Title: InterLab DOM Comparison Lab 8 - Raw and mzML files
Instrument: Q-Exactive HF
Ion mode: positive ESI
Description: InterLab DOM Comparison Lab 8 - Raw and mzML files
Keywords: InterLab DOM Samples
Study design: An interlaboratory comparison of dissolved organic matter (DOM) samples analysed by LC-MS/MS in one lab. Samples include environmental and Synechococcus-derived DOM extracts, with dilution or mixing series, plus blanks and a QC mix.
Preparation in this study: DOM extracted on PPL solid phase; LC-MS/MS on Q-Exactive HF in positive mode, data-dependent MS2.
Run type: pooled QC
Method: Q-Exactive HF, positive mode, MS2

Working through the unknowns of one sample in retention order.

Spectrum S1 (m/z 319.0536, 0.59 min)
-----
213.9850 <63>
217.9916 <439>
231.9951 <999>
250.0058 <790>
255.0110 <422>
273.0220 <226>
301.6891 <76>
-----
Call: Reads as inorganic or metal-containing ion. A better scan would help confirm this.

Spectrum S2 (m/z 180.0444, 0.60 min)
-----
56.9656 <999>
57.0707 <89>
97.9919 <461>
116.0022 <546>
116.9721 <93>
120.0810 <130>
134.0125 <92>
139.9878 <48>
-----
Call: Reads as calcium adduct ion (CaC6H10N3O+).

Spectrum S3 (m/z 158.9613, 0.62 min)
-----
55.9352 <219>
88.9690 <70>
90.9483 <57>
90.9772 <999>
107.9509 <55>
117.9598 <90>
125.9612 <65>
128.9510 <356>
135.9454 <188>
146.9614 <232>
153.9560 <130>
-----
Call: Reads as inorganic or metal-containing ion.

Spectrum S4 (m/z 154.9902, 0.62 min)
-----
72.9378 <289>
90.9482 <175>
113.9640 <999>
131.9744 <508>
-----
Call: Reads as inorganic or metal-containing ion.

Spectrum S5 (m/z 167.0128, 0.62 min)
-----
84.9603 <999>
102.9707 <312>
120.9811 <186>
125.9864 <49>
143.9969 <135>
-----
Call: Reads as inorganic or metal-containing ion.

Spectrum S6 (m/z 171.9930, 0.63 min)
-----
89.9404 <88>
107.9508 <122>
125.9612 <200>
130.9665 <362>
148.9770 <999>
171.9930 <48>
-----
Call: Reads as inorganic or metal-containing ion.

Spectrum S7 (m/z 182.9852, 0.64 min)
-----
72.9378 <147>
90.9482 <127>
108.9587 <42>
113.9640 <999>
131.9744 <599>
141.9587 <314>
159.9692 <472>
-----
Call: Reads as inorganic or metal-containing ion.

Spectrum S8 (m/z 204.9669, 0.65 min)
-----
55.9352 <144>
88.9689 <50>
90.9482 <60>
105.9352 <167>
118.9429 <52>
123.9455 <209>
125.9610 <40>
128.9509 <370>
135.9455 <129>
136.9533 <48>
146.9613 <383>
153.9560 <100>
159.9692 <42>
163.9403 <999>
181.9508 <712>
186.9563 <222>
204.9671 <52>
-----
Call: Reads as inorganic or metal-containing ion.

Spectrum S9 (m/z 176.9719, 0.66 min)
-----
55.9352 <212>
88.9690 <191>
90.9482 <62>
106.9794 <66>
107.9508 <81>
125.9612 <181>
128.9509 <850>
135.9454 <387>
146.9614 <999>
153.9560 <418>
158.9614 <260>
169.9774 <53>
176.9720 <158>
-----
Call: Reads as inorganic or metal-containing ion.

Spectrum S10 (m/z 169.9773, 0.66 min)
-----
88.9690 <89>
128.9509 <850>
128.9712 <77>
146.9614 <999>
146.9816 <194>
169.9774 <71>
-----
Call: Reads as inorganic or metal-containing ion.

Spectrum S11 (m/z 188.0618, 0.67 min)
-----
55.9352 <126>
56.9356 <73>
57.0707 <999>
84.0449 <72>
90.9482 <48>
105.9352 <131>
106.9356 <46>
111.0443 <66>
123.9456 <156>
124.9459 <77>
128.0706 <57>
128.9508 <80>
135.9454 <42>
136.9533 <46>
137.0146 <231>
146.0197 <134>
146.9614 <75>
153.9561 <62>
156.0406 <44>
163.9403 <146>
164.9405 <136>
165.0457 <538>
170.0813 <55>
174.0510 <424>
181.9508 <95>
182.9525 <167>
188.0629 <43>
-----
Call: Unassigned.

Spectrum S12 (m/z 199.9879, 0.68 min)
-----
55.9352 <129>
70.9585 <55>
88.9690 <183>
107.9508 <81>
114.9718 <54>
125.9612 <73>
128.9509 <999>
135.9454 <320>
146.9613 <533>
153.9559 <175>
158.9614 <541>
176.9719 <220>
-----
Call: Reads as inorganic or metal-containing ion.

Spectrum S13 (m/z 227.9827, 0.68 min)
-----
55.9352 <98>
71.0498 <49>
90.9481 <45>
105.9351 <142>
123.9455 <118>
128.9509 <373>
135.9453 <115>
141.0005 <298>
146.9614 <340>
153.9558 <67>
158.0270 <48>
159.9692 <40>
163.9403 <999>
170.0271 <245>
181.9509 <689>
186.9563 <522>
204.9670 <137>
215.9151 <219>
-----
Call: Reads as inorganic or metal-containing ion.

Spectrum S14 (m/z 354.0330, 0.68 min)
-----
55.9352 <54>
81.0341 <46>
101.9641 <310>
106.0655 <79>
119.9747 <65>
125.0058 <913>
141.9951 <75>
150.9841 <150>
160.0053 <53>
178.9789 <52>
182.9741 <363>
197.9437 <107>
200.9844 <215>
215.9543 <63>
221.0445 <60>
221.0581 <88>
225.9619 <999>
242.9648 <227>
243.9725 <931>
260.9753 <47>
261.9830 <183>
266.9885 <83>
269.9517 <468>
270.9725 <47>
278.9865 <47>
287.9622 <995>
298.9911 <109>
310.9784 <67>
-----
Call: Reads as inorganic or metal-containing ion.

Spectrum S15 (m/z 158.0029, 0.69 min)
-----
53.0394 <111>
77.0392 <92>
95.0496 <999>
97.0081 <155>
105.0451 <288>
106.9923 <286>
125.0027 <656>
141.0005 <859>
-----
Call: No annotation.

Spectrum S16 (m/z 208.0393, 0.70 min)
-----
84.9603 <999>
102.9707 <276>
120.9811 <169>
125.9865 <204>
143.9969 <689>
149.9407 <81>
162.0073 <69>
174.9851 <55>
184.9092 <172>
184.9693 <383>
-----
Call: Reads as calcium adduct ion (CaC7H10N3O2+).

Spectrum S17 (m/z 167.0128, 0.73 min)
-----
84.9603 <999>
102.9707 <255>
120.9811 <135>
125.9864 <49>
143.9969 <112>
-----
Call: Reads as inorganic or metal-containing ion.

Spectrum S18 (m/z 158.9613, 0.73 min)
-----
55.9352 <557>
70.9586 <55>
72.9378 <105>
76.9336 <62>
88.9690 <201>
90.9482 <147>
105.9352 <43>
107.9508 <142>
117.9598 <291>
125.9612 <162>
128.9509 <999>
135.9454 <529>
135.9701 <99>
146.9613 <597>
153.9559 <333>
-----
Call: Reads as inorganic or metal-containing ion.

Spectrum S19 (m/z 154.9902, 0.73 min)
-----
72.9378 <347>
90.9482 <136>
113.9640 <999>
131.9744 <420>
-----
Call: Reads as inorganic or metal-containing ion.
